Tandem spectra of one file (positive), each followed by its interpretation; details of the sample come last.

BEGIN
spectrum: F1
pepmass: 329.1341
• 108.088; I=7
• 110.065; I=8
• 114.055; I=100 C5H8NO2+
• 116.073; I=11
• 123.045; I=8 C7H7O2+
• 124.078; I=8
• 125.070; I=9 C6H9N2O+
• 126.092; I=11
• 136.075; I=18 C8H10NO+
• 149.061; I=14 C9H9O2+
• 152.071; I=47 C8H10NO2+
• 154.086; I=40 C8H12NO2+
• 172.094; I=13
• 177.042; I=10
• 180.066; I=14 C9H10NO3+
• 180.120; I=7
• 181.067; I=10
• 182.084; I=8
• 194.041; I=7
• 196.061; I=10 C9H10NO4+
• 198.076; I=10 C9H12NO4+
• 198.112; I=6 C10H16NO3+
• 216.092; I=13
• 217.087; I=11 C13H13O3+
• 235.140; I=6
• 284.112; I=10 C13H18NO6+ (CH3NO lost)
• 327.193; I=6
• 329.135; I=6 precursor
END
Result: Tentative composition C14H21N2O7+. This ion alone may not settle the call. It comes off at 0.4 min.

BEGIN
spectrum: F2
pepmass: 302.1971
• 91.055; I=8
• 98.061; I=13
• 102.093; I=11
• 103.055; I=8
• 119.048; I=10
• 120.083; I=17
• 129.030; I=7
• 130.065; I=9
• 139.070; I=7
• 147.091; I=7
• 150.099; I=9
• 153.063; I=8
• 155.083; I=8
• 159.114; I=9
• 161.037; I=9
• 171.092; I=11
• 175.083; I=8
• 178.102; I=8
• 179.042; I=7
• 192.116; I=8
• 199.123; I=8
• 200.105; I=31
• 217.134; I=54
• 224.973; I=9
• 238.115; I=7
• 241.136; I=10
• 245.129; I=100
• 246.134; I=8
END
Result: By mass alone: 98.061 C5H8NO+, 91.055 C7H7+. It comes off at 0.8 min.

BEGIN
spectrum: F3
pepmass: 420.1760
• 110.071; I=2
• 118.065; I=3
• 144.081; I=6 C10H10N+
• 146.061; I=22
• 152.072; I=7
• 153.080; I=2
• 159.090; I=3
• 170.084; I=3
• 180.065; I=7 C9H10NO3+
• 188.071; I=100 C11H10NO2+
• 189.074; I=8
• 205.097; I=10 C11H13N2O2+
• 216.087; I=11 C9H14NO5+
END
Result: Tentative composition C20H26N3O7+. Likely class: Carboxylic acids and derivatives. It comes off at 0.9 min.

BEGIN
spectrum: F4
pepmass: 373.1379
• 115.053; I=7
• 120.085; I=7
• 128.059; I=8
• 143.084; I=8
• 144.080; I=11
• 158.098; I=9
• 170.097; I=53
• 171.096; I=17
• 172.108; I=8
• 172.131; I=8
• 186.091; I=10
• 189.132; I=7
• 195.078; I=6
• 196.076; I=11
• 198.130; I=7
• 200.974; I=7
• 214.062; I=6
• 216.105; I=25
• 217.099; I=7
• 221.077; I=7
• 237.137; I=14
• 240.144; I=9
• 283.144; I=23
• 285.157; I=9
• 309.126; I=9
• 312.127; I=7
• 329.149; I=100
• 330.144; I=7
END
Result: Neutral losses: CO2 to 329.149. By mass alone: 172.108 C7H14N3O2+, 170.097 C12H12N+, 144.080 C10H10N+. It comes off at 1.3 min.

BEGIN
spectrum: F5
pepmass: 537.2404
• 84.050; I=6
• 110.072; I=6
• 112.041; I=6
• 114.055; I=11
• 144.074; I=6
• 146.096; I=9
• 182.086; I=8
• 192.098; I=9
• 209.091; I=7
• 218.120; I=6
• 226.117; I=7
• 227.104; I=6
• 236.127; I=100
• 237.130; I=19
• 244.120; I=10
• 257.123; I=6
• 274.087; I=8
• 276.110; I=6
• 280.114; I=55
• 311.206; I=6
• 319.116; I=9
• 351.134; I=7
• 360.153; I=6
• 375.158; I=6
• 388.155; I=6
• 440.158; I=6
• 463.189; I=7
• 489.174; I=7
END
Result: By mass alone: 146.096 C10H12N+, 114.055 C5H8NO2+. It comes off at 3.2 min.

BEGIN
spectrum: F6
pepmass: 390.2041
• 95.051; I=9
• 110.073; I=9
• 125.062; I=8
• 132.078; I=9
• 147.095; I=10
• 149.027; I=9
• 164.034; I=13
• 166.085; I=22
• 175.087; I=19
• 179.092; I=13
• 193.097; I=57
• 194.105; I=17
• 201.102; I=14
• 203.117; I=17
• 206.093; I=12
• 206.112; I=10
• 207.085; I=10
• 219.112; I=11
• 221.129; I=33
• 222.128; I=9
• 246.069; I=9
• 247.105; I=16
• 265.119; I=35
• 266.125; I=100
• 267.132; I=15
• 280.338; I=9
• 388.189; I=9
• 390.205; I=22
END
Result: Unassigned. It comes off at 3.3 min.

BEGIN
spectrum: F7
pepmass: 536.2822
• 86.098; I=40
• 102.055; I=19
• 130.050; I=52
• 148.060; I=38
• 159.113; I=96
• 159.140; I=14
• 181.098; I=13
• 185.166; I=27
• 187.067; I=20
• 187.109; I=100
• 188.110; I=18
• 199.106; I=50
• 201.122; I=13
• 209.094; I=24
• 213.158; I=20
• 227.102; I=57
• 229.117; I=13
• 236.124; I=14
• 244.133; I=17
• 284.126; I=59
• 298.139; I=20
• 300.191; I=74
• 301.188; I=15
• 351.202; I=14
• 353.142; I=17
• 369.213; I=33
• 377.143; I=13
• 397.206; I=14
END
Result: By mass alone: 159.113 C7H15N2O2+, 130.050 C5H8NO3+, 102.055 C4H8NO2+. It comes off at 3.4 min.

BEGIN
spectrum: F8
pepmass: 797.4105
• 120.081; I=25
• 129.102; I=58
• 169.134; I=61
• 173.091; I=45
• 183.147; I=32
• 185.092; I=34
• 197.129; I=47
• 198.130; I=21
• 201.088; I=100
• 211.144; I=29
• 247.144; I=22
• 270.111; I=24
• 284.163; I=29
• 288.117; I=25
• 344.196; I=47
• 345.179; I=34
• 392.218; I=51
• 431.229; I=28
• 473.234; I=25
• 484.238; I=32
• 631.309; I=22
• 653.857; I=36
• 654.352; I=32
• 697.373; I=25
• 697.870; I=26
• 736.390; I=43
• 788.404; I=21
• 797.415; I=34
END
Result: By mass alone: 129.102 C6H13N2O+, 120.081 C8H10N+. Possible markers: 120.081 (phenylalanine immonium). It comes off at 3.5 min.

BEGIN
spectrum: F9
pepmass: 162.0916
• 70.967; I=2
• 78.045; I=2
• 96.044; I=3
• 104.050; I=26 C7H6N+ (C3H6O lost)
• 105.031; I=5
• 105.056; I=5
• 106.036; I=2
• 106.065; I=8 C7H8N+ (C3H4O lost)
• 107.070; I=2
• 117.065; I=3
• 120.077; I=3
• 122.060; I=5 C7H8NO+ (C3H4 lost)
• 125.964; I=3
• 132.082; I=4
• 133.052; I=100 C8H7NO+•
• 133.089; I=2
• 134.060; I=13 C8H8NO+ (C2H4 lost)
• 143.071; I=9
• 144.080; I=17 C10H10N+ (H2O lost)
• 162.092; I=3 precursor
END
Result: Likely formula C10H11NO ([M+H]+, ion C10H12NO+). It comes off at 3.9 min.

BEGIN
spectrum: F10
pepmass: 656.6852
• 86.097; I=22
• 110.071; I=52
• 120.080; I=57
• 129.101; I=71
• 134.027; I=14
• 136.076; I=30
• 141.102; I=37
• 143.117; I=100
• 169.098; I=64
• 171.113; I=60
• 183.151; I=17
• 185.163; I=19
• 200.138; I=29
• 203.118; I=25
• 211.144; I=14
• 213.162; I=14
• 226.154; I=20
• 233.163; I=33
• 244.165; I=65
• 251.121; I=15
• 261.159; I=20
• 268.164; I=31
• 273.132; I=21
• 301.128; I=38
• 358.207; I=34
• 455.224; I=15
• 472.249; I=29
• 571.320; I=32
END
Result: By mass alone: 141.102 C7H13N2O+, 136.076 C8H10NO+, 120.080 C8H10N+, 110.071 C5H8N3+, 86.097 C5H12N+. Possible markers: 136.076 (tyrosine immonium), 120.080 (phenylalanine immonium), 110.071 (histidine immonium). It comes off at 4.7 min.

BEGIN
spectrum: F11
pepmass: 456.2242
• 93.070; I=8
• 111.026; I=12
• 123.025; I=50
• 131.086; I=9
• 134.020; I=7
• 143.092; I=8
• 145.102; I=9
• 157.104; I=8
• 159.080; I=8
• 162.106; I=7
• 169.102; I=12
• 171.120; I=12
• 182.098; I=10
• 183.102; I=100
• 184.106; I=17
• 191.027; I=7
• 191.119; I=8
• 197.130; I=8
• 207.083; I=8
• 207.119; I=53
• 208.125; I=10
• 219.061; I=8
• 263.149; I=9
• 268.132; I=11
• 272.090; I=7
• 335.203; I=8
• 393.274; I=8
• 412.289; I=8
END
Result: By mass alone: 145.102 C11H13+, 143.092 C5H11N4O+, 131.086 C10H11+, 93.070 C7H9+. It comes off at 5.2 min.

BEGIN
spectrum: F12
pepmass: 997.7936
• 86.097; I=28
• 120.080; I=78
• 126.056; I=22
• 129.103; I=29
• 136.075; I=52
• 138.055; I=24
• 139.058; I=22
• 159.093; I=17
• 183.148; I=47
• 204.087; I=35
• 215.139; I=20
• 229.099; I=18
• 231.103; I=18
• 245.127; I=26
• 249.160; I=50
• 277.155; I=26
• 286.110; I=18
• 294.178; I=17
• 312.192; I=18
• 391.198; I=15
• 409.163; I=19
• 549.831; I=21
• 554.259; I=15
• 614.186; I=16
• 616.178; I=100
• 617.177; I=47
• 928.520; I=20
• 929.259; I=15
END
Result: By mass alone: 129.103 C6H13N2O+, 120.080 C8H10N+, 86.097 C5H12N+. Possible markers: 120.080 (phenylalanine immonium), 86.097 (leucine or isoleucine immonium). It comes off at 5.6 min.

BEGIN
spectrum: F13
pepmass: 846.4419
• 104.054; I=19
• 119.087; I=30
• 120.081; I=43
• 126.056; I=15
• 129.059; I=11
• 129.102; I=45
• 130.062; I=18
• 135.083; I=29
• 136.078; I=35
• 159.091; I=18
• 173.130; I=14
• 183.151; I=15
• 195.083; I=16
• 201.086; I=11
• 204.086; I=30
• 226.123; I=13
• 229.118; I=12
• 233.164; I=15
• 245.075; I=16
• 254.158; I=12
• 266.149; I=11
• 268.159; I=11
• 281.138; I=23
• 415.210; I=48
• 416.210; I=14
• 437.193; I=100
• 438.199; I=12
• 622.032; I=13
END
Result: Tentative composition C48H64NO12+. This ion alone may not settle the call. It comes off at 5.8 min.

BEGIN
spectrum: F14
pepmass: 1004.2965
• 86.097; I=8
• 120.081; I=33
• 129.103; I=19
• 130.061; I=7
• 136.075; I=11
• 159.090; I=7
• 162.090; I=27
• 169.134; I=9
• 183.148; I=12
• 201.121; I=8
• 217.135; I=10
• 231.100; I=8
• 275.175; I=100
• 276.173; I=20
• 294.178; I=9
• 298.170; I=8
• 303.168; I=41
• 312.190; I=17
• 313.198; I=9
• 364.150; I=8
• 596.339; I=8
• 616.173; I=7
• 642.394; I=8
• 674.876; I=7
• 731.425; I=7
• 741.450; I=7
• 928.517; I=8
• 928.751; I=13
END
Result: By mass alone: 169.134 C9H17N2O+, 120.081 C8H10N+, 86.097 C5H12N+. Possible markers: 120.081 (phenylalanine immonium). It comes off at 5.8 min.

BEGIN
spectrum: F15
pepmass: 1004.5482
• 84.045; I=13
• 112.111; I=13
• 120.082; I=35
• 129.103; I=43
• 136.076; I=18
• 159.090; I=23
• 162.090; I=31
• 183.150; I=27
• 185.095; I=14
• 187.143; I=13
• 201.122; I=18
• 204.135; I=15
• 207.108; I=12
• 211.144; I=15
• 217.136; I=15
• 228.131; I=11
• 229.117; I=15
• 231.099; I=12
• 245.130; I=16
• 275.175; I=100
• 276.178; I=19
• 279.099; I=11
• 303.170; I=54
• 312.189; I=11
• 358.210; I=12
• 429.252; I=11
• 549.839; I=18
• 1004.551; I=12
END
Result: By mass alone: 136.076 C8H10NO+. Possible markers: 136.076 (tyrosine immonium). It comes off at 5.8 min.

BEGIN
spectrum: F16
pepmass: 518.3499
• 128.071; I=5 C6H10NO2+
• 147.117; I=2
• 184.070; I=9
• 189.164; I=2
• 195.136; I=3
• 288.165; I=2
• 303.231; I=5 C20H31O2+
• 304.236; I=4
• 329.274; I=3
• 482.331; I=5
• 500.335; I=100 C30H46NO5+ (H2O lost)
• 501.341; I=28
• 502.348; I=3
• 518.348; I=26 precursor
END
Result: Tentative composition C30H48NO6+. It comes off at 6.2 min.

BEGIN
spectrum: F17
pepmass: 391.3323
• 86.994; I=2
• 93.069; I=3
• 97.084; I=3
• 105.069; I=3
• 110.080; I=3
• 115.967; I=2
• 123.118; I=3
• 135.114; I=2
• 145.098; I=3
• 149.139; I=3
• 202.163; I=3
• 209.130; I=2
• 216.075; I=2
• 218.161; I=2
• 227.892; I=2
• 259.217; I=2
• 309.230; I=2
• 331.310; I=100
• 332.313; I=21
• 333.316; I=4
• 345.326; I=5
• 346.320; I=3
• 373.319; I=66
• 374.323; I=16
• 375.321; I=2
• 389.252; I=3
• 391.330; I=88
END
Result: Tentative composition C24H43N2O2+. This scan alone may not settle the call. It comes off at 6.6 min.

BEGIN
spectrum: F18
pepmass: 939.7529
• 110.072; I=10
• 120.075; I=5
• 136.071; I=8
• 184.075; I=7 C12H10NO+
• 198.130; I=5
• 323.253; I=9 C15H35N2O5+
• 324.290; I=5 C20H38NO2+
• 339.225; I=8
• 357.227; I=24
• 375.239; I=29
• 376.247; I=10 C22H34NO4+
• 424.265; I=5 C30H34NO+
• 501.288; I=5
• 583.135; I=5
• 584.275; I=5
• 584.408; I=5 C32H59NO6P+
• 637.271; I=5
• 637.410; I=5
• 639.398; I=5
• 639.488; I=100 C36H68N2O5P+
• 640.492; I=28
• 641.495; I=10
• 681.428; I=5
• 709.357; I=7
• 733.564; I=5
• 867.490; I=6
• 875.348; I=5
• 892.814; I=5
END
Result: Tentatively the lipid PC 46:4 (C54H100NO8P, [M+NH4]+). It comes off at 7.1 min.

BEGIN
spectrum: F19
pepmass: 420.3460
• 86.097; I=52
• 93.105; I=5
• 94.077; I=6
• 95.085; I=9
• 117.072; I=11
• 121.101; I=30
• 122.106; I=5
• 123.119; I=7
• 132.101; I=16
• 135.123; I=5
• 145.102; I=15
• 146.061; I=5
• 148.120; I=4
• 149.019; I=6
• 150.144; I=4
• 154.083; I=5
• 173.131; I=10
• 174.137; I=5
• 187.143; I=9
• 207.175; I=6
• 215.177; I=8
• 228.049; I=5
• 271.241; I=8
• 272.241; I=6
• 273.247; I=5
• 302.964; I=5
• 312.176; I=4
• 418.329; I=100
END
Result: Tentative composition C26H46NO3+. It comes off at 8.3 min.

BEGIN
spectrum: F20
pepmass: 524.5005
• 121.093; I=4
• 160.038; I=5
• 176.062; I=6
• 182.085; I=3
• 184.905; I=3
• 190.904; I=11
• 220.046; I=4
• 238.257; I=7
• 241.017; I=4
• 242.245; I=3
• 242.890; I=4
• 248.242; I=4
• 250.253; I=31 C17H32N+
• 251.255; I=12
• 252.264; I=11
• 253.270; I=10
• 262.830; I=4
• 264.269; I=100 C18H34N+
• 265.274; I=14
• 265.320; I=3
• 268.261; I=5
• 268.819; I=5
• 282.275; I=17
• 283.280; I=4
• 291.820; I=3
• 485.347; I=4
• 506.495; I=5 C33H64NO2+ (H2O lost)
• 522.597; I=21
END
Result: Tentative composition C33H66NO3+. This scan alone may not settle the call. It comes off at 10.2 min.

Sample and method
Source: Mus musculus
Mass spectrometer: impact
Study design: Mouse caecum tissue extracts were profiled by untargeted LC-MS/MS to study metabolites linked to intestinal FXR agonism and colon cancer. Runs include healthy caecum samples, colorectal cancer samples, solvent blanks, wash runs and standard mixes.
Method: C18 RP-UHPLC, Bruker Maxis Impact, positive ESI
Extract: methanol-water (1:1)
Material: caecum tissue
Health: healthy
Data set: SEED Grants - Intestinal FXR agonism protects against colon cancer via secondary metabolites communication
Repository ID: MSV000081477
